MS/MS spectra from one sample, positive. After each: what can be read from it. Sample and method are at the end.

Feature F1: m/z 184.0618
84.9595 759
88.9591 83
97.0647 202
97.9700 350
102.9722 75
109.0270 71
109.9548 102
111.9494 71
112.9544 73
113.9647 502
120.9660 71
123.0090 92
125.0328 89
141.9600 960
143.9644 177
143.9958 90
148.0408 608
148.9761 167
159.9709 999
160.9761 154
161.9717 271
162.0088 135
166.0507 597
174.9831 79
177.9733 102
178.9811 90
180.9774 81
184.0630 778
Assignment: Mass differences fit 2 H2O to 148.0408. Retention time: 56 s.

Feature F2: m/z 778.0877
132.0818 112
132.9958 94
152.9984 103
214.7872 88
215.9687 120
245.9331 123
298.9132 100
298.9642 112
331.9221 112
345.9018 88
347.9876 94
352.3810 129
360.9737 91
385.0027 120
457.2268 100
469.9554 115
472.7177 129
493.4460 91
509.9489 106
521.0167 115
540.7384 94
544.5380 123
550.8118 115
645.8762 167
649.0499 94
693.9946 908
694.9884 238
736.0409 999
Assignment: Mass differences fit C3H6 to 736.0409. Fragments with one fitting formula: 132.0818 C9H10N+. Retention time: 102 s.

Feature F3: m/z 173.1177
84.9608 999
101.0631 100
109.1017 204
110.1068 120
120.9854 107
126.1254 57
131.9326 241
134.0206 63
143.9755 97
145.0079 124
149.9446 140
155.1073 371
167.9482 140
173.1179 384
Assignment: Ion formula probably C9H17O3+. This scan alone may not settle the call. Some main peaks are unassigned, so the spectrum may be mixed. Retention time: 103 s.

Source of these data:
Source: Homo sapiens
MS platform: maXis 4G
Preparation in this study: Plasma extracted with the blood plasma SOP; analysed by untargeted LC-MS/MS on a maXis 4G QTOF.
Material: blood plasma
Clinical group: healthy
Data set: Nobel twin study blood plasma
Tags: blood, serum, twins, NAFLD, Cirrhosis
